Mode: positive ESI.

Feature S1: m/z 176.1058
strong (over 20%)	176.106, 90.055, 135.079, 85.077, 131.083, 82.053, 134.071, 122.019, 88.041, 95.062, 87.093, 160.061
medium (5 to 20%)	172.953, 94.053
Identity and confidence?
Low-mass fragments fit 134.071 C7H8N3+. Retention time: 0.1 min.

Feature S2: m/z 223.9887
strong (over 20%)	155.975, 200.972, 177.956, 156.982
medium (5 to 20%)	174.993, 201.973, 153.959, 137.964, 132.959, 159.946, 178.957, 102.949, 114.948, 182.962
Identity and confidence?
Likely inorganic or metal-containing ion. Estimated probability 0.80. Retention time: 0.0 min.

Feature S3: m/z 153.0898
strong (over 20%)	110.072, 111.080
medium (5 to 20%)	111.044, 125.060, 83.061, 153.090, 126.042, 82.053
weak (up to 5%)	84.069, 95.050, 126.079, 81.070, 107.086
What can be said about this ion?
C9H13O2+; most likely C9H12O2 as [M+H]+. No structure assigned. Retention time: 0.2 min.

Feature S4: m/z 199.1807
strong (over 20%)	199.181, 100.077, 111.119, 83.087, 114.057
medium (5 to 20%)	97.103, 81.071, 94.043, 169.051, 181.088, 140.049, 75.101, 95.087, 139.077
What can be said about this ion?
Ion formula probably C11H23N2O+. The call may need more than this one scan. Retention time: 0.4 min.

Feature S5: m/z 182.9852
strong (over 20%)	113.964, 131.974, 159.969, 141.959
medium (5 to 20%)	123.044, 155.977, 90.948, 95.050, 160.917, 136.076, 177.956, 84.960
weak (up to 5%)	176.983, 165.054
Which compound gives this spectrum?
Likely inorganic or metal-containing ion. Estimated probability 0.80. Retention time: 0.5 min.

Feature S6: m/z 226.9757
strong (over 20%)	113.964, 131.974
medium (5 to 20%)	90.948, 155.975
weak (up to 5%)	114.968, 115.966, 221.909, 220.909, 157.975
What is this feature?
Likely inorganic or metal-containing ion. Estimated probability 0.80. Retention time: 0.2 min.

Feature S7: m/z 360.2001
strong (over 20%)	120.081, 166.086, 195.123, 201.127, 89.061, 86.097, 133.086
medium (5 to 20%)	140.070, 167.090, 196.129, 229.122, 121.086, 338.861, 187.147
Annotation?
Tentative formulas, best first: C17H30NO7+ (score 0.15, explains 58%). Low-mass fragments fit 120.081 C8H10N+, 86.097 C5H12N+. Possible markers: 120.081 (phenylalanine immonium), 86.097 (leucine or isoleucine immonium). Retention time: 0.5 min.

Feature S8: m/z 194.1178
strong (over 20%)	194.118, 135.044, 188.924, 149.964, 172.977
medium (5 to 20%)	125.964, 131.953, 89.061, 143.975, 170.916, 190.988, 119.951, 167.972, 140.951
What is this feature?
Ion formula probably C11H16NO2+. Much of the strong signal is not assigned to this ion. Retention time: 0.1 min.

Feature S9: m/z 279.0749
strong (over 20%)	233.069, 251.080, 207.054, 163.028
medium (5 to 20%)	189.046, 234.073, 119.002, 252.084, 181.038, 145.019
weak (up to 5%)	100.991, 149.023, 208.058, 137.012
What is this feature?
Likely metal adduct ion. Estimated probability 0.60. Retention time: 0.5 min.

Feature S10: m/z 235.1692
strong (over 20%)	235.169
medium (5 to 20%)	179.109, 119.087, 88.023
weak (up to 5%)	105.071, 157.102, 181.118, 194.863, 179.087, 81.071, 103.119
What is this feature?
Ion formula probably C15H23O2+. Retention time: 0.4 min.

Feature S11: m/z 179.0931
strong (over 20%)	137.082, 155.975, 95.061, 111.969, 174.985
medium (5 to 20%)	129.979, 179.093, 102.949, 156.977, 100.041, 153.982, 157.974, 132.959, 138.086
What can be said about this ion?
Ion formula probably C8H11N4O+. A better scan would help confirm this. Much of the strong signal is not assigned to this ion. Retention time: 0.1 min.

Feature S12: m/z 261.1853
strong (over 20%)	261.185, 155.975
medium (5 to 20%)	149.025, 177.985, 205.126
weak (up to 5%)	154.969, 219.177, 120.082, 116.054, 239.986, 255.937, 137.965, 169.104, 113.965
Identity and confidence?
Ion formula probably C17H25O2+. The call may need more than this one scan. Retention time: 0.1 min.

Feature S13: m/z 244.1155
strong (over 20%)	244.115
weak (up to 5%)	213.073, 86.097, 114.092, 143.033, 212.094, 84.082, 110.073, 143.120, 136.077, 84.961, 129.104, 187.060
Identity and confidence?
Ion formula probably C9H19NNaO5+. This ion alone may not settle the call. Estimated probability 0.69. Retention time: 0.5 min.
Annotated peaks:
86.097 C5H12N+
114.092 C6H12NO+
143.033 C6H7O4+
213.073 C8H14NaO5+ (loss of CH5N)
244.115 precursor

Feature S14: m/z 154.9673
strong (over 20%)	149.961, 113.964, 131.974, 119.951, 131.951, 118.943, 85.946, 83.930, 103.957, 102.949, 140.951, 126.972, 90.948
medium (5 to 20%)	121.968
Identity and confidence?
Likely inorganic or metal-containing ion. Estimated probability 0.80. Retention time: 0.1 min.

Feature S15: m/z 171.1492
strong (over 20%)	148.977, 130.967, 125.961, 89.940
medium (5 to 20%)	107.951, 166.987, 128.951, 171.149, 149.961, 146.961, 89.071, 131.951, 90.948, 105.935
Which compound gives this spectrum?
Ion formula probably C9H19N2O+. Much of the strong signal is not assigned to this ion. Retention time: 0.5 min.

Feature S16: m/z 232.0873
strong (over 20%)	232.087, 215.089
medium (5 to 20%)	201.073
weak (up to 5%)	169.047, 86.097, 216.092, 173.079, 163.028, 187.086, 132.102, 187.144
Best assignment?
Ion formula probably C8H16NaO6+. The selected precursor is its M+1 isotope peak. Retention time: 0.6 min.

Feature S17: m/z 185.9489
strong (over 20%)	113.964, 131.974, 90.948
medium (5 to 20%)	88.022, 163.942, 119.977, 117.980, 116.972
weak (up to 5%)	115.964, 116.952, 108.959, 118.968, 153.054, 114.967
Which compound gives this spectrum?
Likely inorganic or metal-containing ion. Estimated probability 0.80. Retention time: 0.1 min.

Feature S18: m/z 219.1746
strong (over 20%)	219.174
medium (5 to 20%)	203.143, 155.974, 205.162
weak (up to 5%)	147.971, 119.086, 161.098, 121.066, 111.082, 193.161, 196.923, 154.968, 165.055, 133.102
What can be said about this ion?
The ion is C15H23O+. A better scan would help confirm this. Retention time: 0.1 min.

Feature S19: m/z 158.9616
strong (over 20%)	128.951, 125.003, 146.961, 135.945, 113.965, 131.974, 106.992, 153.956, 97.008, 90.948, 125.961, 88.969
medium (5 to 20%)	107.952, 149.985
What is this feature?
Likely inorganic or metal-containing ion. Estimated probability 0.80. Retention time: 0.1 min.

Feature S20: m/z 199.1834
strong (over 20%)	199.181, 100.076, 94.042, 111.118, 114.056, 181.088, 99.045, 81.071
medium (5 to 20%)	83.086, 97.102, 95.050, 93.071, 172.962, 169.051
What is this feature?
Unknown. Retention time: 0.2 min.

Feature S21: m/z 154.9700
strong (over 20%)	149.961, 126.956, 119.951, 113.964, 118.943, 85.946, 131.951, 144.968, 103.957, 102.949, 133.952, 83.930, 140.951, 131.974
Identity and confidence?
Likely inorganic or metal-containing ion. Estimated probability 0.65. Retention time: 0.2 min.

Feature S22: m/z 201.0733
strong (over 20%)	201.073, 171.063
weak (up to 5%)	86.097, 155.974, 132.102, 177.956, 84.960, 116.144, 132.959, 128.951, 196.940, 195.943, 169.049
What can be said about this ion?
Mass differences fit CH2O to 171.063. Retention time: 0.5 min.

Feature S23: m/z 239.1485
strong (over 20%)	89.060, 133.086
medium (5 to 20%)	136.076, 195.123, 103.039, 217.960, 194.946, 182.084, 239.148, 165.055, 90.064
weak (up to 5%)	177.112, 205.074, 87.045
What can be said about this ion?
Tentatively pentaethylene glycol, OCCOCCOCCOCCOCCO or a related isomer (C10H22O6, [M+H]+). A better scan would help confirm this. Estimated probability 0.54. Retention time: 0.5 min.
Structure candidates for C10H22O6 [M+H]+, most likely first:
pentaethylene glycol, OCCOCCOCCOCCOCCO: 0.40
something else: 0.60
Annotated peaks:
87.045 C4H7O2+
89.060 C4H9O2+
103.039 C4H7O3+
195.123 C8H19O5+ (loss of C2H4O)
239.148 precursor

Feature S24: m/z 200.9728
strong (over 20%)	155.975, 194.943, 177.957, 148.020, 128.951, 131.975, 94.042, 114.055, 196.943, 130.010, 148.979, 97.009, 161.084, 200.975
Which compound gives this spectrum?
Likely inorganic or metal-containing ion. Estimated probability 0.65. Retention time: 0.1 min.

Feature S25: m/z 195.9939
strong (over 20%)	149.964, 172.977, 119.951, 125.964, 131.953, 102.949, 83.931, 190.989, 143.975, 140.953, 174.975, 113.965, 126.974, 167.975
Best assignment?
Likely inorganic or metal-containing ion. Estimated probability 0.80. Retention time: 0.1 min.

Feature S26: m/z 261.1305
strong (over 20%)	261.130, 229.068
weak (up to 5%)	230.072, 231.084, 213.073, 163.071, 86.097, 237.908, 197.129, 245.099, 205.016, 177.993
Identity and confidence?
The ion is C10H22NaO6+. This ion alone may not settle the call. Retention time: 0.5 min.

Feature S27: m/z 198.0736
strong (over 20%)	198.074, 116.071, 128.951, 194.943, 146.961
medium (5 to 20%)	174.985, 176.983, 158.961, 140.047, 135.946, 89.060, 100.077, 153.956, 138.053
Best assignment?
Mass differences fit C2H4O2 to 138.053. Low-mass fragments fit 116.071 C5H10NO2+, 89.060 C4H9O2+. Retention time: 0.5 min.

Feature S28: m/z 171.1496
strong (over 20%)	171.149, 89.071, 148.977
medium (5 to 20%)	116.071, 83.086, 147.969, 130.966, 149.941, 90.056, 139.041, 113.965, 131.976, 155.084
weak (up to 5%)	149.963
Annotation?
C9H19N2O+; most likely C9H18N2O as [M+H]+. No structure assigned. Estimated probability 0.86. Retention time: 0.1 min.
Annotated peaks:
83.086 C6H11+ (loss of C3H8N2O)
89.071 C3H9N2O+ (loss of C6H10)
171.149 precursor

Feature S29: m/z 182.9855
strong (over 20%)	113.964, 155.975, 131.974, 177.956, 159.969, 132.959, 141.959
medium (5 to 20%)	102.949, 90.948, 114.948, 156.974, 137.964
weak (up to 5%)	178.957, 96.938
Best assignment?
Likely inorganic or metal-containing ion. Estimated probability 0.80. Retention time: 0.0 min.

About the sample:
Organism: Homo sapiens
Mass spectrometer: Q Exactive
Preparation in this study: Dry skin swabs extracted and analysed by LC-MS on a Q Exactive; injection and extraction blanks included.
Run details: clinical group: pre rupture; time: 2 days since placement; material: skin swab, left hip (dry swab)
Data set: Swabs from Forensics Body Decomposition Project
Keywords: Corpse, Swab, Decomposition
